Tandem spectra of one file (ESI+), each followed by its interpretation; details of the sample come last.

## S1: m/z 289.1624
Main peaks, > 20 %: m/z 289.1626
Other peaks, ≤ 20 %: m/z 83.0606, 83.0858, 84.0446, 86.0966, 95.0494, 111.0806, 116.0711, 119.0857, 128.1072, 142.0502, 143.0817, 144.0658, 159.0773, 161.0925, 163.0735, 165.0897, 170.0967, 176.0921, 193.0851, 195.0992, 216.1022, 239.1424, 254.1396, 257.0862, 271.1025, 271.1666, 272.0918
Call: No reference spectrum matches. Tentative formulas, best first: C10H21N6O4+ (score 0.73, explains 75%). Low-mass fragments fit 143.0817 C6H11N2O2+, 111.0806 C7H11O+, 84.0446 C4H6NO+. RT 3.9 min.

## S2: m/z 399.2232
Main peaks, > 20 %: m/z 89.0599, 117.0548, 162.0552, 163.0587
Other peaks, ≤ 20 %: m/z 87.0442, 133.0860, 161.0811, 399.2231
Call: Tentatively COC(=O)COCCOCCOCCOCCOCCOCCOCCO or a related isomer (C17H34O10, [M+H]+). RT 3.9 min.
Possible structures for C17H34O10 [M+H]+ (probability): COC(=O)COCCOCCOCCOCCOCCOCCOCCO, p=0.36 | O=C(O)CCOCCOCCOCCOCCOCCOCCOCCO, p=0.06 | none of these, p=0.58

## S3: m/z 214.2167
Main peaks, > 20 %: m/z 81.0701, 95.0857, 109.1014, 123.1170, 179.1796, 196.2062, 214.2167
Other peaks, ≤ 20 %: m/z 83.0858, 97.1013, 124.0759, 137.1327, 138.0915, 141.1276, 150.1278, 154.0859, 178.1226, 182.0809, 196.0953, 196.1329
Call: The ion is C13H28NO+. RT 3.9 min.

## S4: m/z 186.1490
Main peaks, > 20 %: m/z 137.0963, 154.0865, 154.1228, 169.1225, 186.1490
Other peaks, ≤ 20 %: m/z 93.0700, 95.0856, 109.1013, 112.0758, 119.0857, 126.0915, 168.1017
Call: [M+H]+ of C10H19NO2; best candidate, uncertain: methyl 2-[1-(aminomethyl)cyclohexyl]acetate, COC(=O)CC1(CN)CCCCC1. RT 3.9 min.
Possible structures for C10H19NO2 [M+H]+ (probability): methyl 2-[1-(aminomethyl)cyclohexyl]acetate, COC(=O)CC1(CN)CCCCC1, p=0.63 | Atagabalin, CC1CC(CN)(CC(=O)O)CC1C, p=0.07 | none of these, p=0.30

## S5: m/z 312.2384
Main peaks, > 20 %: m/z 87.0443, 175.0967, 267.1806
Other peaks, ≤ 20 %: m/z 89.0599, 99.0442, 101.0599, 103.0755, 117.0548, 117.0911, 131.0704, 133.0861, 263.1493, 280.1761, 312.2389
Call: Ion C14H34NO6+, likely [M+NH4]+ of C14H30O6; structure open. RT 3.9 min.

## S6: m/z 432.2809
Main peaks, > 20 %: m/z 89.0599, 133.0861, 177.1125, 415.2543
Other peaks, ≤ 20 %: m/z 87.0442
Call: Likely Nonaethylene glycol, OCCOCCOCCOCCOCCOCCOCCOCCOCCO (C18H38O10, [M+NH4]+). RT 3.9 min.
Possible structures for C18H38O10 [M+NH4]+ (probability): Nonaethylene glycol, OCCOCCOCCOCCOCCOCCOCCOCCOCCO, p=0.72 | none of these, p=0.28

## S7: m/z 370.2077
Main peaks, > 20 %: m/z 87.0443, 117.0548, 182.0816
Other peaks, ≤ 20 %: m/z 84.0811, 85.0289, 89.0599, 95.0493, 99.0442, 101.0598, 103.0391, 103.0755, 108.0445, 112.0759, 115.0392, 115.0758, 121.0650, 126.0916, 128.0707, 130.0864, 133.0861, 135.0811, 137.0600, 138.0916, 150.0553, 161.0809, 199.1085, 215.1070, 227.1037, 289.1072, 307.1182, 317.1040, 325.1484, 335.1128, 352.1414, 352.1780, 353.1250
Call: Tentative composition C15H32NO9+. RT 3.9 min.

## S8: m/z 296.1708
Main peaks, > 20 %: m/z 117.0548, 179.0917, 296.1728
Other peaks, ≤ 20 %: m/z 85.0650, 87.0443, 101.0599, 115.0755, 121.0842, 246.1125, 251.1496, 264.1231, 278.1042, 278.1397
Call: Ion C12H26NO7+, likely [M+NH4]+ of C12H22O7; structure open. RT 3.9 min.

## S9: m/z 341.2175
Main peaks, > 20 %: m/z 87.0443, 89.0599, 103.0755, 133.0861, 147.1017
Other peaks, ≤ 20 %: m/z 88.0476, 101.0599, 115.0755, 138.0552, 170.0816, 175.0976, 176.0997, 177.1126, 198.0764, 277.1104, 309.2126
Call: [M+H]+ of C15H32O8; best candidate, uncertain: COCCOCCOCCOCCOCCOCCOCCO. RT 4.0 min.
Possible structures for C15H32O8 [M+H]+ (probability): COCCOCCOCCOCCOCCOCCOCCO, p=0.66 | none of these, p=0.34

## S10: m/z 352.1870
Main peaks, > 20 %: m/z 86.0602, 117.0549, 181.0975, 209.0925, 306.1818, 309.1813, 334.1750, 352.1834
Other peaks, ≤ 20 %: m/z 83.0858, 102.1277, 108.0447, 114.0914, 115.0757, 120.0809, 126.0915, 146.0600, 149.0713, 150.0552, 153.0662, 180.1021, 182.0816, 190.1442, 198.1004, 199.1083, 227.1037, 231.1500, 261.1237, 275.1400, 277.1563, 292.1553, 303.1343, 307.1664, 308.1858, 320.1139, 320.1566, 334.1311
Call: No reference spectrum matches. No formula scored well. Precursor loses HNCO to 309.1813, CH3NO to 307.1664, CH2O2 to 306.1818, C3H9NO2 to 261.1237. Low-mass fragments fit 120.0809 C8H10N+, 117.0549 C5H9O3+, 86.0602 C4H8NO+. RT 4.0 min.

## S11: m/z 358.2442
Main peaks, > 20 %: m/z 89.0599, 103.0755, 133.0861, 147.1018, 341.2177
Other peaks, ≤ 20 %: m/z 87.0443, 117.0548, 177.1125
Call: Likely COCCOCCOCCOCCOCCOCCOCCO (C15H32O8, [M+NH4]+). RT 4.0 min.
Possible structures for C15H32O8 [M+NH4]+ (probability): COCCOCCOCCOCCOCCOCCOCCO, p=0.76 | none of these, p=0.24

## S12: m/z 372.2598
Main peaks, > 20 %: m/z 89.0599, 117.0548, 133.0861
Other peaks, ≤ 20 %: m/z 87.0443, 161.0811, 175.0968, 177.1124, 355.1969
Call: Ion C16H38NO8+, likely [M+NH4]+ of C16H34O8; structure open. RT 4.0 min.

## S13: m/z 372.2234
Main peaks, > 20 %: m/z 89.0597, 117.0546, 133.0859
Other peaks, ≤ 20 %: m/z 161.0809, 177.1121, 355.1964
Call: Likely COC(=O)COCCOCCOCCOCCOCCOCCO (C15H30O9, [M+NH4]+). RT 4.0 min.
Possible structures for C15H30O9 [M+NH4]+ (probability): COC(=O)COCCOCCOCCOCCOCCOCCO, p=0.73 | O=C(O)CCOCCOCCOCCOCCOCCOCCO, p=0.05 | none of these, p=0.22

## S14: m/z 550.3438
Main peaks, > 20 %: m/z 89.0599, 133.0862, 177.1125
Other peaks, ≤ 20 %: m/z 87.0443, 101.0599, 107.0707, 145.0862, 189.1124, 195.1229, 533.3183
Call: Tentatively OCCOCCOCCOCC(COCCOCCO)(COCCOCCO)COCCOCCO or a related isomer (C23H48O13, [M+NH4]+). RT 4.0 min.

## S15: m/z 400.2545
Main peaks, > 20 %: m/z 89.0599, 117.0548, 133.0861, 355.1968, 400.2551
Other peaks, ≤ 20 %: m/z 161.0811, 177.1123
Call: Ion C17H38NO9+, likely [M+NH4]+ of C17H34O9; structure open. Likely class: Carboxylic acids and derivatives. RT 4.1 min.
Possible structures for C17H34O9 [M+NH4]+ (probability): CCOCCOCCOCCOCCOCCOCCOCC(=O)OC, p=0.50 | CCOC(=O)CCOCCOCCOCCOCCOCCOCCO, p=0.14 | none of these, p=0.36

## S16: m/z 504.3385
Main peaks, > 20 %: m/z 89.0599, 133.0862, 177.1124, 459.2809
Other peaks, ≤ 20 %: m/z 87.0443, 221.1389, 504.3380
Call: [M+NH4]+ of C22H46O11; best candidate, uncertain: CCOCCOCCOCCOCCOCCOCCOCCOCCOCCOCCO. RT 4.1 min.
Possible structures for C22H46O11 [M+NH4]+ (probability): CCOCCOCCOCCOCCOCCOCCOCCOCCOCCOCCO, p=0.64 | OCCOCCOCCOCCOCCCCOCCOCCOCCOCCOCCO, p=0.03 | none of these, p=0.33

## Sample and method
Source given for the study: environmental samples
Instrument: Q Exactive
Preparation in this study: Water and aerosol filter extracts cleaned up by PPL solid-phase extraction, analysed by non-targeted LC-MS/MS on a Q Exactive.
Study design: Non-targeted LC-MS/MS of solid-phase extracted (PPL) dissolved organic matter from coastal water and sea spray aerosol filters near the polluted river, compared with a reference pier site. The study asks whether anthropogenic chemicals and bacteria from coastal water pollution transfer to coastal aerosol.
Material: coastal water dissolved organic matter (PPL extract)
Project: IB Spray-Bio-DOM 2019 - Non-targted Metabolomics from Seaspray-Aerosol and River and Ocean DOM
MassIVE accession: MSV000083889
